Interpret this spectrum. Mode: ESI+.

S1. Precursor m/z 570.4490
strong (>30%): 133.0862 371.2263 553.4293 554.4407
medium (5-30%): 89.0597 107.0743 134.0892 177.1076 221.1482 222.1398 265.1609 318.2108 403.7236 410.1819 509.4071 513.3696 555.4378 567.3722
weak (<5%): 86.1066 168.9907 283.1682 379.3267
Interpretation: Fragments with one fitting formula: 133.0862 C6H13O3+, 89.0597 C4H9O2+. Retention time: 399 s.
